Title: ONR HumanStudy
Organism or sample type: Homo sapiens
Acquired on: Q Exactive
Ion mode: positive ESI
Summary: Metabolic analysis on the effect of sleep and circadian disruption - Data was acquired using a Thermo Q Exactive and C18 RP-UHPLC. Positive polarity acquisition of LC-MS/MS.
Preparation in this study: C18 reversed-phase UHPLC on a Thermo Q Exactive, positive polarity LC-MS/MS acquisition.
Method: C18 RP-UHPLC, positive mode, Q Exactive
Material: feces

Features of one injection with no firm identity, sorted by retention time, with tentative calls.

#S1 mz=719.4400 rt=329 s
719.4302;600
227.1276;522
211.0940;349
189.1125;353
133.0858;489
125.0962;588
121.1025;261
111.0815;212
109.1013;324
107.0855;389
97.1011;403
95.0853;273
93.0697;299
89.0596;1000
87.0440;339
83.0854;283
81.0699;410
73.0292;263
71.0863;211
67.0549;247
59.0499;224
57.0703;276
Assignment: Low-mass fragments fit 121.1025 C9H13+, 111.0815 C7H11O+, 109.1013 C8H13+, 107.0855 C8H11+, 97.1011 C7H13+, 89.0596 C4H9O2+, 87.0440 C4H7O2+, 83.0854 C6H11+, 81.0699 C6H9+, 73.0292 C3H5O2+, 71.0863 C5H11+, 67.0549 C5H7+, 59.0499 C3H7O+, 57.0703 C4H9+.

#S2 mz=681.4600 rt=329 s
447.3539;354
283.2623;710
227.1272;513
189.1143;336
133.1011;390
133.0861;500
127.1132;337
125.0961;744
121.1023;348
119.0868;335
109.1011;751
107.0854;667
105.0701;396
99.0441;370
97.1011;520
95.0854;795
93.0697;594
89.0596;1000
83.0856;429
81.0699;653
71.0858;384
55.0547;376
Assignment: Formula candidates: C38H65O10+ 0.08. Low-mass fragments fit 133.1011 C10H13+, 127.1132 C8H15O+, 121.1023 C9H13+, 109.1011 C8H13+, 107.0854 C8H11+, 105.0701 C8H9+, 97.1011 C7H13+, 89.0596 C4H9O2+, 83.0856 C6H11+, 81.0699 C6H9+, 71.0858 C5H11+, 55.0547 C4H7+.

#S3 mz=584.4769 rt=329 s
567.4478;53 "C30H63O9+ (NH3 lost)"
447.3461;93
371.2276;66 "C16H35O9+"
177.1122;177 "C8H17O4+"
134.0892;46
133.0859;639 "C6H13O3+"
125.0975;67
111.1169;50 "C8H15+"
109.1012;64 "C8H13+"
99.0438;56 "C5H7O2+"
97.1010;57 "C7H13+"
95.0854;81 "C7H11+"
93.0698;63 "C7H9+"
89.0596;1000 "C4H9O2+"
87.0441;52 "C4H7O2+"
85.1011;319 "C6H13+"
83.0856;87 "C6H11+"
81.0699;86 "C6H9+"
73.0650;50 "C4H9O+"
71.0857;456 "C5H11+"
69.0700;68 "C5H9+"
57.0703;426 "C4H9+"
Assignment: [M+NH4]+ of C30H62O9; a weak lead is CCCCCCCCCCCCCCOCCOCCOCCOCCOCCOCCOCCOCCO or something close to it. Class: Organooxygen compounds.
Possible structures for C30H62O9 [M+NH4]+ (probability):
  CCCCCCCCCCCCCCOCCOCCOCCOCCOCCOCCOCCOCCO: 0.38
  not listed: 0.62
